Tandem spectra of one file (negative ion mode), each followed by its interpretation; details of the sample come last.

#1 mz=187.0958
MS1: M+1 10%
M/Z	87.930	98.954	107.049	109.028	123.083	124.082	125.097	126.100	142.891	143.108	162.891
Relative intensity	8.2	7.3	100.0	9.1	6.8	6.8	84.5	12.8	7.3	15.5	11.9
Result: Ion formula C9H15O4-; adduct and structure open. This scan alone may not settle the call. Retention time: 4.3 min. Energy setting: 15.
Candidates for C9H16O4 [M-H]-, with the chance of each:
Azelaic acid, O=C(O)CCCCCCCC(=O)O: 0.36
something else: 0.64
Peak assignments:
107.049: C7H7O- (loss of C2H8O3)
109.028: C6H5O2- (loss of C3H10O2)
123.083: C8H11O- (loss of CH2O2 + H2O)
125.097: C8H13O- (loss of CH2O3)
143.108: C8H15O2- (loss of CO2)

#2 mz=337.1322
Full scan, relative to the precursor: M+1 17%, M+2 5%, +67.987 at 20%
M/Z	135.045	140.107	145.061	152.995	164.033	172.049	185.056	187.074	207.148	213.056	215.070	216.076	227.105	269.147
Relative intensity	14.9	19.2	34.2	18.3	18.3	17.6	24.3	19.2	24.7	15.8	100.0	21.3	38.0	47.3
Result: Not annotated. Retention time: 4.5 min. Energy setting: 15.

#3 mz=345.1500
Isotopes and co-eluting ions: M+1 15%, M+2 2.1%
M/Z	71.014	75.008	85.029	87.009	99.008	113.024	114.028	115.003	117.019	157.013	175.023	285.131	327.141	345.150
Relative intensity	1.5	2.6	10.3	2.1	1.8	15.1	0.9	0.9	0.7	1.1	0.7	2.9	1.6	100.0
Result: Mass differences fit H2O to 327.141, C2H4O2 to 285.131. Retention time: 4.6 min. Energy setting: 15.

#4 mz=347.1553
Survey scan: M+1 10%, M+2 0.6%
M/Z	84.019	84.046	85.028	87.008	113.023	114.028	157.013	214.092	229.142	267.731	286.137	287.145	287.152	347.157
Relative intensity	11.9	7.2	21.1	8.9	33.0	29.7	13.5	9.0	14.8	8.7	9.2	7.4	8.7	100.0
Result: No confident match or formula. Retention time: 4.6 min. Energy setting: 15.

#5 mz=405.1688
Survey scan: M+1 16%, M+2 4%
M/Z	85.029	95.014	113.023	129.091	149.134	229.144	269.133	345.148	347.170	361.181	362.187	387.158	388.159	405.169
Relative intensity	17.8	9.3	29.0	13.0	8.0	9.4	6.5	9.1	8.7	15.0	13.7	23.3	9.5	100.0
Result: Tentative formulas, best first: C25H25O5-, score 0.63. If right, neutral C25H26O5, [M-H]-. Assuming C25H25O5-: main product ions: 387.158 C25H23O4-, 361.181 C24H25O3-, 345.148 C23H21O3-, 269.133 C21H17-, 149.134 C11H17-, 129.091 C7H13O2-, 113.023 C5H5O3-, 95.014 C5H3O2-, 85.029 C4H5O2-. Mass differences fit H2O to 387.158, CO2 to 361.181, C2H4O2 to 345.148. Retention time: 4.6 min. Energy setting: 15.

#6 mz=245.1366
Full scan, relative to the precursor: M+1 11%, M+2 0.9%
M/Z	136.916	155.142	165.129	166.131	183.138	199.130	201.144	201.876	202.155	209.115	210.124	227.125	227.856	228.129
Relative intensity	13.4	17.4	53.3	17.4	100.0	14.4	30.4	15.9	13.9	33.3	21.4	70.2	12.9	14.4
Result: Mass differences fit 2 H2O to 209.115, CH2O2 to 199.130. Retention time: 4.7 min. Energy setting: 15.

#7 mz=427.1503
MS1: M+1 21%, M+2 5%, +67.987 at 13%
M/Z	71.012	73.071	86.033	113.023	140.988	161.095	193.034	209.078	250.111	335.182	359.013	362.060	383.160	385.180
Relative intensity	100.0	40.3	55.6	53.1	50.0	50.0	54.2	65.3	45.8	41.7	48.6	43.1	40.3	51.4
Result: Mass differences fit CO2 to 383.160. Retention time: 4.7 min. Energy setting: 15.

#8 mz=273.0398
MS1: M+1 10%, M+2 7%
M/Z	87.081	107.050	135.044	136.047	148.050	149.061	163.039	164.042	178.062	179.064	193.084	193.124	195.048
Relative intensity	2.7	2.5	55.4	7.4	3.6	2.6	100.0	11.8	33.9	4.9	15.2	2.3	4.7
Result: Tentative formulas, best first: C9H10ClN4O4-, score 0.09. Mass differences fit SO3 to 193.084. Retention time: 4.7 min. Energy setting: 15.

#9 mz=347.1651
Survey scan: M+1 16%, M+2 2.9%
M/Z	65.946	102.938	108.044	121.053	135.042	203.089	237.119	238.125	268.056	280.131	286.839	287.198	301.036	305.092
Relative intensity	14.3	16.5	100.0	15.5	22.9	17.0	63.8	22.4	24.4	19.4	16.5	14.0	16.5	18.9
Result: Tentative formulas, best first: C15H27N2O5S-, score 0.09. Retention time: 4.7 min. Energy setting: 15.

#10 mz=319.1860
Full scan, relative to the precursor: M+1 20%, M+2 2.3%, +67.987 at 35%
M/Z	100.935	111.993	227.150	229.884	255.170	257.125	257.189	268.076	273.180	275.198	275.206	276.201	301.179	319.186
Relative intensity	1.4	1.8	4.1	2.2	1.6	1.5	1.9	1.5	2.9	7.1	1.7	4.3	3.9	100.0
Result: Mass differences fit CO2 to 275.198, CH2O2 to 273.180, CH2O2 + H2O to 255.170. Retention time: 4.8 min. Energy setting: 15.

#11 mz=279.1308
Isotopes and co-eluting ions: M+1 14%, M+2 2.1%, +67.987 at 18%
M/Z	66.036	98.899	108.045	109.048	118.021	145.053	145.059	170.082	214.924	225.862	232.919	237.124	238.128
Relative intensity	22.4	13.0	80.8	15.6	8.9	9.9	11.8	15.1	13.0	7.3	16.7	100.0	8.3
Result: Tentative formulas, best first: C9H19N4O6-, score 0.33. Retention time: 4.8 min. Energy setting: 15.

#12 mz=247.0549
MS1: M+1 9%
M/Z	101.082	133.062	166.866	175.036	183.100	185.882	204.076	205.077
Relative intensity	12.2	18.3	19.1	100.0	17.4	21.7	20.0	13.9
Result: Tentative formulas, best first: C8H11N2O7-, score 0.08. Retention time: 5.0 min. Energy setting: 15.

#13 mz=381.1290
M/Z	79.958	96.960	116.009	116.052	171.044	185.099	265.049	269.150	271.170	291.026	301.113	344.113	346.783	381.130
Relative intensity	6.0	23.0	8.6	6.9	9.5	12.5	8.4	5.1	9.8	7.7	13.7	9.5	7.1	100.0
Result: Not annotated. Retention time: 5.1 min. Energy setting: 15.

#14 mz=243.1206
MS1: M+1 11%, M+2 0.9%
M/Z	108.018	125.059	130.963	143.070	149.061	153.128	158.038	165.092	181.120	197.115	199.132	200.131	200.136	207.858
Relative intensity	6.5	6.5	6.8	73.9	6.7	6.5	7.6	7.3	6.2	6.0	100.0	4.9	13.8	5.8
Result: Mass differences fit CO2 to 199.132. Retention time: 5.2 min. Energy setting: 15.

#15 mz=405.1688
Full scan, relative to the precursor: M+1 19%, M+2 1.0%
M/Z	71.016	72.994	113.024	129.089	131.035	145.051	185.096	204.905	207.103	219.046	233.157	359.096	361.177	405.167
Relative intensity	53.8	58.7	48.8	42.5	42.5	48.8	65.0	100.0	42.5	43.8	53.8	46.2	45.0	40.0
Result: Mass differences fit CO2 to 361.177. Retention time: 5.5 min. Energy setting: 15.

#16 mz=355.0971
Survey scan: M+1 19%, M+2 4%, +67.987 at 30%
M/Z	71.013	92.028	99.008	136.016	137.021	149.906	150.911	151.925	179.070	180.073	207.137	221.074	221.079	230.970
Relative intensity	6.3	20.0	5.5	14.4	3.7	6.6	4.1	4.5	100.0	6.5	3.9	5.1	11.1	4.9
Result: Tentative composition C15H19N2O6S-. Retention time: 5.5 min. Energy setting: 15.

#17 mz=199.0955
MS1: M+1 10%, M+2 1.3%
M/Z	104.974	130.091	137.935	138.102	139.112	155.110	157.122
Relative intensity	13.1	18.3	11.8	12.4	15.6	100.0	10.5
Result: Ion formula C10H15O4-; adduct and structure open. This scan alone may not settle the call. Some main peaks are unassigned, so the spectrum may be mixed. Retention time: 5.5 min. Energy setting: 15.

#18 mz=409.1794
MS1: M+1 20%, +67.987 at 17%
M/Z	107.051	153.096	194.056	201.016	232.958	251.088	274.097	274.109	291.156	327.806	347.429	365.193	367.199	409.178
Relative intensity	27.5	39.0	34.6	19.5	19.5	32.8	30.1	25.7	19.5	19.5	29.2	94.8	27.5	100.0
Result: Mass differences fit CO2 to 365.193. Retention time: 5.6 min. Energy setting: 15.

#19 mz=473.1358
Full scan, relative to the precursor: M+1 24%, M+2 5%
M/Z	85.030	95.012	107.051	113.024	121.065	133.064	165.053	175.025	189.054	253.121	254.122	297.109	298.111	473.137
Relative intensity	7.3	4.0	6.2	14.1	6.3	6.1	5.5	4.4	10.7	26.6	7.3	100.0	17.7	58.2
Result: Unknown. Retention time: 5.6 min. Energy setting: 15.

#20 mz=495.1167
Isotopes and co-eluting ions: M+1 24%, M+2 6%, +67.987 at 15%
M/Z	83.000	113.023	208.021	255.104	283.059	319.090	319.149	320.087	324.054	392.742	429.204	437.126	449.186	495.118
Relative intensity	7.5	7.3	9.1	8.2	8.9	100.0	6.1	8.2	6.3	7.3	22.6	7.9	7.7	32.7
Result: Tentative composition C22H23O13-. This scan alone may not settle the call. Retention time: 5.6 min. Energy setting: 15.

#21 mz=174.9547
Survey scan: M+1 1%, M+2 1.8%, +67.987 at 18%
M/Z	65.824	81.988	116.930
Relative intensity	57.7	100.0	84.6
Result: Reads as inorganic or metal-containing ion. This scan alone may not settle the call. Retention time: 5.6 min. Energy setting: 15.

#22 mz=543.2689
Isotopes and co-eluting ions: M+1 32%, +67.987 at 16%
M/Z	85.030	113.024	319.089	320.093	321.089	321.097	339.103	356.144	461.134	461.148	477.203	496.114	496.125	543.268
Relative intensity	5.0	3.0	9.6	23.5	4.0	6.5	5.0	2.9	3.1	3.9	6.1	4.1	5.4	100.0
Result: No annotation. Retention time: 5.7 min. Energy setting: 15.

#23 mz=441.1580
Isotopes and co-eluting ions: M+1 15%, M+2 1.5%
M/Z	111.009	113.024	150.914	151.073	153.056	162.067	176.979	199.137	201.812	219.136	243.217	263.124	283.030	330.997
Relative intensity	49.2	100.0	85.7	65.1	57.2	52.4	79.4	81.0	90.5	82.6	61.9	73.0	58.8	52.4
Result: Tentative composition C21H27O10-. The selected precursor is its M+2 isotope peak. Retention time: 5.7 min. Energy setting: 15.

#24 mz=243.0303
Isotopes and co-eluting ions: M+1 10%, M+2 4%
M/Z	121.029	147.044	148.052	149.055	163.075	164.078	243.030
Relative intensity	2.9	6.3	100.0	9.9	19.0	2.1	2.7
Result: Likely eugenol sulfate, C=CCc1ccc(OS(=O)(=O)O)c(OC)c1 (C10H12O5S, [M-H]-). Likely class: Organic sulfuric acids and derivatives. Retention time: 5.7 min. Energy setting: 15.
Candidates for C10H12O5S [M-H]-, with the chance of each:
eugenol sulfate, C=CCc1ccc(OS(=O)(=O)O)c(OC)c1: 0.72
something else: 0.28
Peak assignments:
147.044: C9H7O2- (loss of CH4O3S)

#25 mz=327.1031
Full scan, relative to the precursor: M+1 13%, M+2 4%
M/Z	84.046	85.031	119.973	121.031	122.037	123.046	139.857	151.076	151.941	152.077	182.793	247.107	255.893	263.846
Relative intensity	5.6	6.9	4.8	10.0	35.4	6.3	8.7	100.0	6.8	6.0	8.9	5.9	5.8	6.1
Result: No annotation. Retention time: 5.8 min. Energy setting: 15.

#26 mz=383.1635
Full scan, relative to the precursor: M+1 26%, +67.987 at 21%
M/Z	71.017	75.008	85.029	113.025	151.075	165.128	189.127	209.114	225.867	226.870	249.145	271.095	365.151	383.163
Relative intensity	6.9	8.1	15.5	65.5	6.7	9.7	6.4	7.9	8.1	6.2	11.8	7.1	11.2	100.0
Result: No annotation. Retention time: 5.8 min. Energy setting: 15.

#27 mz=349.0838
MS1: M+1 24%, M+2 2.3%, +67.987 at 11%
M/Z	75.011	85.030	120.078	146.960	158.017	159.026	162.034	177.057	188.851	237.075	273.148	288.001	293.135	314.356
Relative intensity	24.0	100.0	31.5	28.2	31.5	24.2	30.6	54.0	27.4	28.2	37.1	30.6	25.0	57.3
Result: Not annotated. Retention time: 5.8 min. Energy setting: 15.

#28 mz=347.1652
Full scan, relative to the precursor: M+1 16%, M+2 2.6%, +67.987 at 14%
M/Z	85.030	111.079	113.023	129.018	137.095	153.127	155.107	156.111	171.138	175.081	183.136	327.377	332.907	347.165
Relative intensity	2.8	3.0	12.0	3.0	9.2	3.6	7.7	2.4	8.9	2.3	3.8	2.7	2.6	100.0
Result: No annotation. Retention time: 5.8 min. Energy setting: 15.

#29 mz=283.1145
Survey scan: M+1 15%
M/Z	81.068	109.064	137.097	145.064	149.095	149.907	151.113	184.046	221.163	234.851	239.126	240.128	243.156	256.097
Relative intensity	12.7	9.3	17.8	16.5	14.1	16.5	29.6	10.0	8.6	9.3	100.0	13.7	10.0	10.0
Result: Mass differences fit CO2 to 239.126. Retention time: 5.9 min. Energy setting: 15.

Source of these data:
Mass spectrometer: Waters SYNAPT G2-S
